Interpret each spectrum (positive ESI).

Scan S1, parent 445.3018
strong (>30%): 245.1857 [C12H25N2O3+] 201.1232 [C9H17N2O3+] 173.1284 [C8H17N2O2+] 146.1175 [C7H16NO2+] 86.0969 [C5H12N+]
medium (5-30%): 300.1907 215.1388 [C10H19N2O3+] 187.1439 [C9H19N2O2+] 183.1127 [C9H15N2O2+] 129.1023 120.0809 116.0708 [C5H10NO2+] 101.0713 [C4H9N2O+] 84.0449 [C4H6NO+]
Ion C21H41N4O6+, likely [M+H]+ of C21H40N4O6; structure open. This scan alone may not settle the call. Confidence 0.86. It comes off at 4.9 min.

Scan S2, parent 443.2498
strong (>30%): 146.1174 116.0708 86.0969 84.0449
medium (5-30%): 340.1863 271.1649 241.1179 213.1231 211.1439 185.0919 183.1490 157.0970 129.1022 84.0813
Fragments with one fitting formula: 157.0970 C7H13N2O2+, 146.1174 C7H16NO2+, 116.0708 C5H10NO2+, 86.0969 C5H12N+, 84.0813 C5H10N+, 84.0449 C4H6NO+. Often a marker: 86.0969 (leucine or isoleucine immonium), 84.0813 (lysine or pipecolate immonium), 84.0449 (glutamate or glutamine fragment); isomers are possible. Formula candidates: C20H35N4O7+ (score 0.31, explains 100%). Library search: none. It comes off at 5.0 min.

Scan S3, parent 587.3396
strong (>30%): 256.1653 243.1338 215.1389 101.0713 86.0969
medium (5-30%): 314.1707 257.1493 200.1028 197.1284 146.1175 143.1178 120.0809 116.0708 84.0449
Fragments with one fitting formula: 146.1175 C7H16NO2+, 143.1178 C7H15N2O+, 116.0708 C5H10NO2+, 101.0713 C4H9N2O+, 86.0969 C5H12N+, 84.0449 C4H6NO+. Often a marker: 86.0969 (leucine or isoleucine immonium), 84.0449 (glutamate or glutamine fragment); isomers are possible. Formula candidates: C26H47N6O9+ (score 0.37, explains 100%). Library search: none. It comes off at 5.0 min.

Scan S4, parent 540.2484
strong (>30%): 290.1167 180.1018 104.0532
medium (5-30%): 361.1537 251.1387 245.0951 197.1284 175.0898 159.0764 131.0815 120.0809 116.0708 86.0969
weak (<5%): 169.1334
Fragments with one fitting formula: 159.0764 C6H11N2O3+, 131.0815 C5H11N2O2+, 116.0708 C5H10NO2+, 86.0969 C5H12N+. No formula scored well. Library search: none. It comes off at 5.0 min.

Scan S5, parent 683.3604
strong (>30%): 441.1974 [C19H29N4O8+] 298.1393 [C13H20N3O5+] 280.1287 [C13H18N3O4+] 266.1131 [C12H16N3O4+] 227.1023 [C10H15N2O4+] 169.0970 [C8H13N2O2+] 130.0862 [C6H12NO2+]
medium (5-30%): 554.2814 [C25H40N5O9+] 413.2024 312.1548 [C14H22N3O5+] 224.1027 [C10H14N3O3+] 199.1075 [C9H15N2O3+] 116.0707 [C5H10NO2+] 86.0969 [C5H12N+]
Ion formula probably C31H51N6O11+. The call may need more than this one scan. Confidence 0.58. It comes off at 5.0 min.

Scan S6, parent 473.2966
strong (>30%): 176.0917 [C7H14NO4+] 86.0969 [C5H12N+]
medium (5-30%): 289.1755 [C13H25N2O5+] 263.1392 201.1234 [C9H17N2O3+] 197.1284 [C10H17N2O2+] 185.1284 [C9H17N2O2+] 169.1334 [C9H17N2O+] 157.1335 [C8H17N2O+] 144.0655 [C6H10NO3+] 120.0809 116.0708 [C5H10NO2+] 84.0813 [C5H10N+] 84.0449 [C4H6NO+]
Ion C22H41N4O7+, likely [M+H]+ of C22H40N4O7; structure open. This scan alone may not settle the call. Confidence 0.89. It comes off at 5.0 min.

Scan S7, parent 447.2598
strong (>30%): 334.1759 [C17H24N3O4+] 277.1547 [C15H21N2O3+] 229.1546 [C11H21N2O3+] 180.1019 [C10H14NO2+] 155.0815 [C7H11N2O2+] 120.0809 86.0970 [C5H12N+]
medium (5-30%): 447.2612 [precursor] 237.1232 [C12H17N2O3+] 235.1074 [C12H15N2O3+] 146.1175 [C7H16NO2+] 130.0863 [C6H12NO2+] 116.0708 [C5H10NO2+] 84.0450 [C4H6NO+]
Ion C23H35N4O5+, likely [M+H]+ of C23H34N4O5; structure open. This scan alone may not settle the call. Confidence 0.86. It comes off at 5.0 min.

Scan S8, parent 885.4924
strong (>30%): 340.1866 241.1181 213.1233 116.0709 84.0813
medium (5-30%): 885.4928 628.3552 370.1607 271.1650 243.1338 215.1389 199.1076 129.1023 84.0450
Fragments with one fitting formula: 116.0709 C5H10NO2+. No formula scored well. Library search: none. It comes off at 5.0 min.

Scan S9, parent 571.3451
strong (>30%): 426.2341 [C19H32N5O6+] 398.2395 [C18H32N5O5+] 155.0814 [C7H11N2O2+] 86.0969 [C5H12N+]
medium (5-30%): 413.2755 [C20H37N4O5+] 408.2239 [C19H30N5O5+] 313.1504 [C13H21N4O5+] 295.1398 268.1654 [C13H22N3O3+] 240.1704 [C12H22N3O2+] 212.1028 [C9H14N3O3+] 172.1079 [C7H14N3O2+] 146.1175 [C7H16NO2+] 127.0867 [C6H11N2O+]
Ion formula probably C26H47N6O8+. Another ion of the same compound would help confirm this. Confidence 0.56. It comes off at 5.0 min.

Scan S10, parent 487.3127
strong (>30%): 162.0760 [C6H12NO4+] 86.0969 [C5H12N+]
medium (5-30%): 275.1599 [C12H23N2O5+] 246.1317 215.1389 [C10H19N2O3+] 213.1596 [C11H21N2O2+] 185.1648 [C10H21N2O+] 130.0863 [C6H12NO2+] 129.1023 120.0809 116.0708 [C5H10NO2+] 102.0553 [C4H8NO2+] 84.0813 [C5H10N+] 84.0449 [C4H6NO+]
Ion formula probably C23H43N4O7+. Confidence 0.51. It comes off at 5.0 min.

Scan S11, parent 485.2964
strong (>30%): 243.1700 [C12H23N2O3+] 243.1337 [C11H19N2O4+] 215.1389 [C10H19N2O3+] 130.0863 [C6H12NO2+] 86.0969 [C5H12N+]
medium (5-30%): 338.2072 [C17H28N3O4+] 229.1545 [C11H21N2O3+] 225.1231 [C11H17N2O3+] 197.1284 [C10H17N2O2+] 183.1127 [C9H15N2O2+] 170.1174 [C9H16NO2+] 120.0809 116.0708 [C5H10NO2+] 84.0449 [C4H6NO+]
Ion C23H41N4O7+, likely [M+H]+ of C23H40N4O7; structure open. Confidence 0.82. It comes off at 5.0 min.

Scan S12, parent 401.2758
strong (>30%): 217.1546 [C10H21N2O3+] 185.1284 [C9H17N2O2+] 157.1335 [C8H17N2O+] 146.1176 [C7H16NO2+] 86.0970 [C5H12N+]
medium (5-30%): 256.1654 [C12H22N3O3+] 129.1024 118.0582 117.0549 [C5H9O3+] 116.0709 [C5H10NO2+] 102.0554 [C4H8NO2+] 89.0602 84.0814 [C5H10N+] 84.0450 [C4H6NO+]
Ion C19H37N4O5+, likely [M+H]+ of C19H36N4O5; structure open. Confidence 0.80. It comes off at 5.0 min.

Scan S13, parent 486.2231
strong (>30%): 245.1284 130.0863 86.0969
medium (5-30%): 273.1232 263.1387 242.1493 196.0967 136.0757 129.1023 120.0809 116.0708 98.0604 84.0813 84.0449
Fragments with one fitting formula: 136.0757 C8H10NO+, 130.0863 C6H12NO2+, 116.0708 C5H10NO2+, 98.0604 C5H8NO+, 86.0969 C5H12N+, 84.0813 C5H10N+, 84.0449 C4H6NO+. Often a marker: 86.0969 (leucine or isoleucine immonium); isomers are possible. Formula candidates: C25H32N3O7+ (score 0.49, explains 95%). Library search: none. It comes off at 5.1 min.

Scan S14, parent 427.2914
strong (>30%): 282.1810 [C14H24N3O3+] 183.1492 [C10H19N2O+] 169.0971 [C8H13N2O2+] 146.1175 [C7H16NO2+] 141.1022 [C7H13N2O+] 86.0970 [C5H12N+]
medium (5-30%): 427.2918 [precursor] 259.2014 [C13H27N2O3+] 243.1702 [C12H23N2O3+] 217.1545 [C10H21N2O3+] 211.1440 [C11H19N2O2+] 185.1284 [C9H17N2O2+] 157.1335 [C8H17N2O+] 120.0809
Ion formula probably C21H39N4O5+. Another ion of the same compound would help confirm this. Confidence 0.71. It comes off at 5.1 min.

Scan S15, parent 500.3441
strong (>30%): 185.1284 [C9H17N2O2+] 157.1335 [C8H17N2O+] 86.0969 [C5H12N+]
medium (5-30%): 482.3091 298.2123 [C15H28N3O3+] 213.1595 [C11H21N2O2+] 203.1389 [C9H19N2O3+] 185.1644 [C10H21N2O+] 171.1491 [C9H19N2O+] 146.1175 [C7H16NO2+] 129.1023 120.0809 116.0708 [C5H10NO2+] 84.0450 [C4H6NO+]
Ion C24H46N5O6+, likely [M+H]+ of C24H45N5O6; structure open. Confidence 0.78. It comes off at 5.1 min.

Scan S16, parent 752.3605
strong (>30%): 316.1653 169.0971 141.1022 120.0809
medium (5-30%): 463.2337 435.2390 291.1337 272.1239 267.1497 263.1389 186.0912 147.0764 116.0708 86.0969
Fragments with one fitting formula: 169.0971 C8H13N2O2+, 147.0764 C5H11N2O3+, 141.1022 C7H13N2O+, 116.0708 C5H10NO2+, 86.0969 C5H12N+. No formula scored well. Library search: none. It comes off at 5.1 min.

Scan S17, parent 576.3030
strong (>30%): 300.1914 [C14H26N3O4+] 277.1180 [C14H17N2O4+] 217.0969 [C12H13N2O2+] 211.1439 [C11H19N2O2+] 183.1491 [C10H19N2O+] 86.0969 [C5H12N+]
medium (5-30%): 374.1707 [C19H24N3O5+] 340.1864 [C16H26N3O5+] 249.1231 [C13H17N2O3+] 203.1389 [C9H19N2O3+] 120.0809 116.0707 [C5H10NO2+] 102.0553 [C4H8NO2+]
weak (<5%): 146.1174 [C7H16NO2+]
Ion C28H42N5O8+, likely [M+H]+ of C28H41N5O8; structure open. Likely class: Polypeptides. Confidence 0.82. It comes off at 5.1 min.

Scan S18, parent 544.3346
strong (>30%): 328.1861 [C15H26N3O5+] 201.0868 [C8H13N2O4+] 199.1440 [C10H19N2O2+] 173.0919 [C7H13N2O3+] 171.1490 [C9H19N2O+] 146.1175 [C7H16NO2+] 86.0969 [C5H12N+]
medium (5-30%): 300.1552 [C13H22N3O5+] 229.1183 [C10H17N2O4+] 217.1544 [C10H21N2O3+] 215.1388 [C10H19N2O3+] 116.0708 [C5H10NO2+] 102.0553 [C4H8NO2+] 84.0449 [C4H6NO+]
Ion C25H46N5O8+, likely [M+H]+ of C25H45N5O8; structure open. This scan alone may not settle the call. Confidence 0.75. It comes off at 5.1 min.

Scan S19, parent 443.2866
strong (>30%): 243.1702 [C12H23N2O3+] 173.1285 [C8H17N2O2+] 130.0863 [C6H12NO2+] 86.0970 [C5H12N+]
medium (5-30%): 227.1753 [C12H23N2O2+] 217.1546 [C10H21N2O3+] 201.1233 [C9H17N2O3+] 199.1804 [C11H23N2O+] 146.1175 [C7H16NO2+] 129.1023 120.0810 116.0709 [C5H10NO2+] 84.0814 [C5H10N+] 84.0450 [C4H6NO+]
Ion formula probably C21H39N4O6+. The call may need more than this one scan. Confidence 0.58. It comes off at 5.1 min.

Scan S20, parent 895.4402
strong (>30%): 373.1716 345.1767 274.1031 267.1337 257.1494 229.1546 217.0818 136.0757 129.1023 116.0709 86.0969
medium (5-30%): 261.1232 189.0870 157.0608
Fragments with one fitting formula: 157.0608 C6H9N2O3+, 136.0757 C8H10NO+, 116.0709 C5H10NO2+, 86.0969 C5H12N+. Often a marker: 136.0757 (tyrosine immonium), 86.0969 (leucine or isoleucine immonium); isomers are possible. No formula scored well. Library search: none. It comes off at 5.2 min.

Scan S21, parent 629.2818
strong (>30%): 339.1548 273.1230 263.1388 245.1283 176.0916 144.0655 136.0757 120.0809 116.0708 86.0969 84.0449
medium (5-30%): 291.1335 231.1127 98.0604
Fragments with one fitting formula: 144.0655 C6H10NO3+, 136.0757 C8H10NO+, 116.0708 C5H10NO2+, 98.0604 C5H8NO+, 86.0969 C5H12N+, 84.0449 C4H6NO+. Often a marker: 136.0757 (tyrosine immonium), 86.0969 (leucine or isoleucine immonium), 84.0449 (glutamate or glutamine fragment); isomers are possible. Formula candidates: C31H41N4O10+ (score 0.09, explains 100%). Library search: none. It comes off at 5.2 min.

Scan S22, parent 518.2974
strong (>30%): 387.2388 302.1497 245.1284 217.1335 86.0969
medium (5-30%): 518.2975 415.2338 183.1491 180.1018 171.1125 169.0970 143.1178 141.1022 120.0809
Fragments with one fitting formula: 171.1125 C8H15N2O2+, 169.0970 C8H13N2O2+, 143.1178 C7H15N2O+, 141.1022 C7H13N2O+, 86.0969 C5H12N+. Often a marker: 86.0969 (leucine or isoleucine immonium); isomers are possible. Formula candidates: C26H40N5O6+ (score 0.29, explains 100%). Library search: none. It comes off at 5.2 min.

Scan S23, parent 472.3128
strong (>30%): 214.1184 [C9H16N3O3+] 186.1236 [C8H16N3O2+] 86.0969 [C5H12N+]
medium (5-30%): 327.2023 [C15H27N4O4+] 259.2014 [C13H27N2O3+] 169.0970 [C8H13N2O2+] 146.1175 [C7H16NO2+] 141.1022 [C7H13N2O+] 127.0866 [C6H11N2O+]
weak (<5%): 268.1653 129.1023 120.0809 116.0708 [C5H10NO2+] 84.0450 [C4H6NO+]
Ion C22H42N5O6+, likely [M+H]+ of C22H41N5O6; structure open. This scan alone may not settle the call. Confidence 0.90. It comes off at 5.2 min.

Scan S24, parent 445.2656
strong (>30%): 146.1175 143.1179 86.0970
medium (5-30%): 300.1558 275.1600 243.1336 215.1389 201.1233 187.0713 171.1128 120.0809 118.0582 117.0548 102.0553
Fragments with one fitting formula: 171.1128 C8H15N2O2+, 146.1175 C7H16NO2+, 143.1179 C7H15N2O+, 117.0548 C5H9O3+, 102.0553 C4H8NO2+. No formula scored well. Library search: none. It comes off at 5.2 min.

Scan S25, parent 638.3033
strong (>30%): 330.1295 [C13H20N3O7+] 289.1180 [C15H17N2O4+] 279.1337 [C14H19N2O4+] 265.1181 [C13H17N2O4+] 261.1234 [C14H17N2O3+] 247.1076 [C13H15N2O3+] 201.0869 [C8H13N2O4+] 173.0920 [C7H13N2O3+] 146.1175 [C7H16NO2+] 136.0757 [C8H10NO+] 116.0709 [C5H10NO2+] 102.0553 [C4H8NO2+] 86.0969 [C5H12N+] 84.0449 [C4H6NO+]
Ion formula probably C29H44N5O11+. Confidence 0.56. It comes off at 5.3 min.

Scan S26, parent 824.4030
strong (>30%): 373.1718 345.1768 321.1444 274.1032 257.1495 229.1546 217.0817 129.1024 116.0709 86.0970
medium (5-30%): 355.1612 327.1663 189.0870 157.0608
Fragments with one fitting formula: 157.0608 C6H9N2O3+, 116.0709 C5H10NO2+. No formula scored well. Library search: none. It comes off at 5.3 min.

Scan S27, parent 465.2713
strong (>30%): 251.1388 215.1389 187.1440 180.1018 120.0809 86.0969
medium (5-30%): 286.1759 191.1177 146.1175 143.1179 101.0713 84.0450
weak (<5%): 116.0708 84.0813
Fragments with one fitting formula: 146.1175 C7H16NO2+, 143.1179 C7H15N2O+, 101.0713 C4H9N2O+, 86.0969 C5H12N+. Often a marker: 86.0969 (leucine or isoleucine immonium); isomers are possible. No formula scored well. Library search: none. It comes off at 5.3 min.

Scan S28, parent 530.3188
strong (>30%): 116.0709 [C5H10NO2+] 86.0970 [C5H12N+]
medium (5-30%): 314.1702 272.1235 [C11H18N3O5+] 254.1134 [C11H16N3O4+] 201.1234 [C9H17N2O3+] 201.0870 [C8H13N2O4+] 185.1285 [C9H17N2O2+] 173.1285 [C8H17N2O2+] 173.0922 [C7H13N2O3+] 157.1335 [C8H17N2O+] 146.1176 [C7H16NO2+] 102.0554 [C4H8NO2+] 84.0450 [C4H6NO+]
Ion formula probably C24H44N5O8+. The call may need more than this one scan. Confidence 0.75. It comes off at 5.3 min.

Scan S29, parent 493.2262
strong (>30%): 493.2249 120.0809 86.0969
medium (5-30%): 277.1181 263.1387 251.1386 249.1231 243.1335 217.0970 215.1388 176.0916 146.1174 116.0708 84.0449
Fragments with one fitting formula: 146.1174 C7H16NO2+, 116.0708 C5H10NO2+, 86.0969 C5H12N+, 84.0449 C4H6NO+. Often a marker: 86.0969 (leucine or isoleucine immonium); isomers are possible. No formula scored well. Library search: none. It comes off at 5.4 min.

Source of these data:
Source given for the study: Lingulodinium
Mass spectrometer: Q Exactive
Preparation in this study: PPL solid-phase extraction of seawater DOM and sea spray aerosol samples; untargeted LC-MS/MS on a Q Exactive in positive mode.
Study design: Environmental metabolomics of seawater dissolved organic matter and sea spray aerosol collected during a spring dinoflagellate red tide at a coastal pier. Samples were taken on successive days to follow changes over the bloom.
Method: positive mode
Material: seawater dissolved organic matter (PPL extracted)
Setting: coastal pier, red tide bloom
Dataset: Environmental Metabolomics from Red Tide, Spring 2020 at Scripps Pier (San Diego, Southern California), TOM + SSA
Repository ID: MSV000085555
